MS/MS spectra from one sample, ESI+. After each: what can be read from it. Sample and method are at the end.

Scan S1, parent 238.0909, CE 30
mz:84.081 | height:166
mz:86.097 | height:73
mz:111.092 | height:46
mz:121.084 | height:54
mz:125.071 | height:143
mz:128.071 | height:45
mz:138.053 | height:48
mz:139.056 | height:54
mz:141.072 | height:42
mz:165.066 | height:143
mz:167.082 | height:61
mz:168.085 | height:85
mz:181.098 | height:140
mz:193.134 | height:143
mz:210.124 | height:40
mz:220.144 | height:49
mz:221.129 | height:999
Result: Fragments with one fitting formula: 86.097 C5H12N+, 84.081 C5H10N+. Commonly read as 84.081 (lysine or pipecolate immonium), though other structures fit.

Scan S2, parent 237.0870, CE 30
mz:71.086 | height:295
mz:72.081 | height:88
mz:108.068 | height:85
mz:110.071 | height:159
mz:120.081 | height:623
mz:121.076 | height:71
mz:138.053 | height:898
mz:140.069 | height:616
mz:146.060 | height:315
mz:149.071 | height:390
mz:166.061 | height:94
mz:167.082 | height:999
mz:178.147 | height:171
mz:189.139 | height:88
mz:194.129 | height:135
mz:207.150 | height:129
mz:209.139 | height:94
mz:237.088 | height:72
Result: Composition C11H13N2O4+; not identified further. This scan alone may not settle the call.

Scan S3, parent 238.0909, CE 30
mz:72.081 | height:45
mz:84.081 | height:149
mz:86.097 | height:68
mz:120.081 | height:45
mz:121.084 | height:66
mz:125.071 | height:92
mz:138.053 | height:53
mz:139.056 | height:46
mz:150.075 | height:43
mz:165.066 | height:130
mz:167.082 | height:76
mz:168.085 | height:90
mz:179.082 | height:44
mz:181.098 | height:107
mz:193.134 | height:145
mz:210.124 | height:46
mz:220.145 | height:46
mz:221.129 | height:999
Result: Fragments with one fitting formula: 86.097 C5H12N+, 84.081 C5H10N+.

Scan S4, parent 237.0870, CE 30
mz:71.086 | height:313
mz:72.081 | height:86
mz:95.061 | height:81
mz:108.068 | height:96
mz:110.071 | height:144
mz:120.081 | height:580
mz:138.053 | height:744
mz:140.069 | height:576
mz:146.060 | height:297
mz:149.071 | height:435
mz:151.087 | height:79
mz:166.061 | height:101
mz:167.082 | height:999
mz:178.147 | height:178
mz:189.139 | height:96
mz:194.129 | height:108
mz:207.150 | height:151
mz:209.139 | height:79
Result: Ion formula probably C11H13N2O4+.

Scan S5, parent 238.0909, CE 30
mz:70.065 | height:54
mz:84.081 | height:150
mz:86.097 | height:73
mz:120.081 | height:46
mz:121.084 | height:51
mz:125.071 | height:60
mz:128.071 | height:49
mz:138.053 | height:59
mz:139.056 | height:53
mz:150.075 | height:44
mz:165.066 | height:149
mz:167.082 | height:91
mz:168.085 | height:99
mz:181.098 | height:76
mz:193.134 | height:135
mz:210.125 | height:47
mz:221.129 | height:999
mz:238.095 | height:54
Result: Fragments with one fitting formula: 86.097 C5H12N+, 84.081 C5H10N+, 70.065 C4H8N+.

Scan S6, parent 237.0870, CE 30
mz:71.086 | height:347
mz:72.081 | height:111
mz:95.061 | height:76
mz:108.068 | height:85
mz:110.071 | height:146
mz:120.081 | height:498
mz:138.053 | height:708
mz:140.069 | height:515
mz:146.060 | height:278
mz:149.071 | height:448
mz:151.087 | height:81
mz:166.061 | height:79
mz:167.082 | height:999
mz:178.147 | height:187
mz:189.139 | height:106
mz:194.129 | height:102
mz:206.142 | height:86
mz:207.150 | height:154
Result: Composition C11H13N2O4+; not identified further. This scan alone may not settle the call.

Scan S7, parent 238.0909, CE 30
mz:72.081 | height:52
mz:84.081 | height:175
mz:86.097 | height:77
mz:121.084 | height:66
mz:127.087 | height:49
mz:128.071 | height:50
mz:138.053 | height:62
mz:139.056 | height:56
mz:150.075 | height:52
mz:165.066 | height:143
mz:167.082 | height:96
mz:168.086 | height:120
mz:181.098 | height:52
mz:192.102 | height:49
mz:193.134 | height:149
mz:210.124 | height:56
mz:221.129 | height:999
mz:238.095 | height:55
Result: Ion formula probably C11H13N2O4+. What was isolated is the M+1 isotope of that ion.

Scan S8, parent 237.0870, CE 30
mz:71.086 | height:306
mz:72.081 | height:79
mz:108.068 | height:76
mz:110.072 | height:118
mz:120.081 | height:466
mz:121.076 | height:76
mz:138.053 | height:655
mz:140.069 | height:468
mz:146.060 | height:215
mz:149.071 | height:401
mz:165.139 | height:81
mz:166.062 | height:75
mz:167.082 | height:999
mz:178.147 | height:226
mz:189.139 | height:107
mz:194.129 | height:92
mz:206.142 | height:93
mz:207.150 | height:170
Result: Ion C11H13N2O4+, likely [M+H]+ of C11H12N2O4; structure open. This scan alone may not settle the call.
Peaks:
- m/z 167.082 C8H11N2O2+
- m/z 149.071 C8H9N2O+
- m/z 146.060 C9H8NO+
- m/z 121.076 C7H9N2+
- m/z 120.081 C8H10N+
Chance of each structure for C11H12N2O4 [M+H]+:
- Formylkynurenine, NC(CC(=O)c1ccccc1NC=O)C(=O)O (0.18)
- 4-(2-aminophenyl)-2-formamido-4-oxobutanoic acid, Nc1ccccc1C(=O)CC(NC=O)C(=O)O (0.03)
- none of these (0.79)

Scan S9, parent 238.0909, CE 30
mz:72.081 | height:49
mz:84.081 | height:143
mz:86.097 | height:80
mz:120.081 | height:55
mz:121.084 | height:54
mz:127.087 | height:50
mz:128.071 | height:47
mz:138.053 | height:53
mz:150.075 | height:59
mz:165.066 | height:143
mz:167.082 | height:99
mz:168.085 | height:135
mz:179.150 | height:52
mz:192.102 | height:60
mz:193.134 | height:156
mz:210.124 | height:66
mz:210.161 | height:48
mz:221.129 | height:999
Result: Ion formula probably C11H13N2O4+. What was isolated is the M+1 isotope of that ion.

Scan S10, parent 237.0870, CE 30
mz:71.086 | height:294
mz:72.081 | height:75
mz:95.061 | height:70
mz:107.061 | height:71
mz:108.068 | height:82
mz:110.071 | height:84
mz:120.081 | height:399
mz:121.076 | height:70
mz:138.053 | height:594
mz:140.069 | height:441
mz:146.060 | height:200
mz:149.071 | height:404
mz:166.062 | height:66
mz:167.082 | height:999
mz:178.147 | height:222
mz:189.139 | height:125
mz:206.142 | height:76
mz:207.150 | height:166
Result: Ion C11H13N2O4+, likely [M+H]+ of C11H12N2O4; structure open. This scan alone may not settle the call.
Peaks:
- m/z 167.082 C8H11N2O2+
- m/z 149.071 C8H9N2O+
- m/z 146.060 C9H8NO+
- m/z 121.076 C7H9N2+
- m/z 120.081 C8H10N+
- m/z 107.061 C6H7N2+
- m/z 95.061 C5H7N2+
Chance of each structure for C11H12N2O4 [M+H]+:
- Formylkynurenine, NC(CC(=O)c1ccccc1NC=O)C(=O)O (0.18)
- 4-(2-aminophenyl)-2-formamido-4-oxobutanoic acid, Nc1ccccc1C(=O)CC(NC=O)C(=O)O (0.03)
- none of these (0.79)

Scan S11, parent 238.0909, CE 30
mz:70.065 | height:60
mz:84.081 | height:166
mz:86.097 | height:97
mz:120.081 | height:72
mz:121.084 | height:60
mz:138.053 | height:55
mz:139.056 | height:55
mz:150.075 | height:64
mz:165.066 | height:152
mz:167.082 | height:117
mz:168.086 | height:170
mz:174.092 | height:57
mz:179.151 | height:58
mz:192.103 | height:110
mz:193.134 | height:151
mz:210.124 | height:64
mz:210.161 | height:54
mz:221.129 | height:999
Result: Ion formula probably C11H13N2O4+. What was isolated is the M+1 isotope of that ion.

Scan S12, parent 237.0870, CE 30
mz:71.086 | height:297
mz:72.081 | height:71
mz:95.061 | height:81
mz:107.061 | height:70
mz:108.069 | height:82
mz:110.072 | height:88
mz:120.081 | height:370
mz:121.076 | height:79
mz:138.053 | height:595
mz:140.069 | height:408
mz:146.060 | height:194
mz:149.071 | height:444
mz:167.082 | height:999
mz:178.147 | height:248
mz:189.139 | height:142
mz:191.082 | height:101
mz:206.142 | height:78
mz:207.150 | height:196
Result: Ion C11H13N2O4+, likely [M+H]+ of C11H12N2O4; structure open. This scan alone may not settle the call.
Peaks:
- m/z 191.082 C10H11N2O2+
- m/z 167.082 C8H11N2O2+
- m/z 149.071 C8H9N2O+
- m/z 146.060 C9H8NO+
- m/z 121.076 C7H9N2+
- m/z 120.081 C8H10N+
- m/z 107.061 C6H7N2+
- m/z 95.061 C5H7N2+
Chance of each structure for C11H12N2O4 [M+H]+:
- Formylkynurenine, NC(CC(=O)c1ccccc1NC=O)C(=O)O (0.18)
- 4-(2-aminophenyl)-2-formamido-4-oxobutanoic acid, Nc1ccccc1C(=O)CC(NC=O)C(=O)O (0.03)
- none of these (0.79)

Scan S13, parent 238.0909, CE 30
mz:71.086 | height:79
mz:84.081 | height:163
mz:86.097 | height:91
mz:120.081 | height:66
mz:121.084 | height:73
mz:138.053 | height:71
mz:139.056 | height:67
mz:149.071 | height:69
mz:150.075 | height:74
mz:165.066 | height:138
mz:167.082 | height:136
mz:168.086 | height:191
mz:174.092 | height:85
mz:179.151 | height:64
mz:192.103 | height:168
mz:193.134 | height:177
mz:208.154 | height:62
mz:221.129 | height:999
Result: Fragments with one fitting formula: 120.081 C8H10N+, 86.097 C5H12N+, 84.081 C5H10N+, 71.086 C5H11+. Commonly read as 84.081 (lysine or pipecolate immonium), though other structures fit.

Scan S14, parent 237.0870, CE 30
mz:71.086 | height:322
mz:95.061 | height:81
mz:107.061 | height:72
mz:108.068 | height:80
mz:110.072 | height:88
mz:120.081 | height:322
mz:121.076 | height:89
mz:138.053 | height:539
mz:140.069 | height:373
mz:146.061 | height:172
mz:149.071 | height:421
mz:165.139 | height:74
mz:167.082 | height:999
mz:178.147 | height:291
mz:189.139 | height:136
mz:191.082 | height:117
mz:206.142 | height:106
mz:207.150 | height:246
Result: Ion C11H13N2O4+, likely [M+H]+ of C11H12N2O4; structure open. This scan alone may not settle the call.
Peaks:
- m/z 191.082 C10H11N2O2+
- m/z 167.082 C8H11N2O2+
- m/z 149.071 C8H9N2O+
- m/z 146.061 C9H8NO+
- m/z 121.076 C7H9N2+
- m/z 120.081 C8H10N+
- m/z 107.061 C6H7N2+
- m/z 95.061 C5H7N2+
Chance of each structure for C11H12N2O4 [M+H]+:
- Formylkynurenine, NC(CC(=O)c1ccccc1NC=O)C(=O)O (0.18)
- 4-(2-aminophenyl)-2-formamido-4-oxobutanoic acid, Nc1ccccc1C(=O)CC(NC=O)C(=O)O (0.03)
- none of these (0.79)

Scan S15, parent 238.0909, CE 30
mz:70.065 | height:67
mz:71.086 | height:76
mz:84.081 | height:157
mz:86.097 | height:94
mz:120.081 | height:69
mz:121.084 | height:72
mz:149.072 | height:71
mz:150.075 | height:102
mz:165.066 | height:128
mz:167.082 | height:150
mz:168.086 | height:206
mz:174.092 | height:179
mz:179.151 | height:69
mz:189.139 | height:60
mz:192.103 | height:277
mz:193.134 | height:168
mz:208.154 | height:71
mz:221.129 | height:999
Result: Fragments with one fitting formula: 120.081 C8H10N+, 86.097 C5H12N+, 84.081 C5H10N+, 71.086 C5H11+, 70.065 C4H8N+. Commonly read as 84.081 (lysine or pipecolate immonium), though other structures fit.

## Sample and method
Sample origin: Bacteroides uniformis
Acquired on: Thermo Orbitrap Exploris 480
Run details: medium: tryptic soy broth; strain: strain D5; material: culture supernatant; sample source: Human gut bacteria; condition: MECFS; chromatography: Reversed phase; CORTECS UPLC T3 (50 x 2.1mm, 1.6um)
Project: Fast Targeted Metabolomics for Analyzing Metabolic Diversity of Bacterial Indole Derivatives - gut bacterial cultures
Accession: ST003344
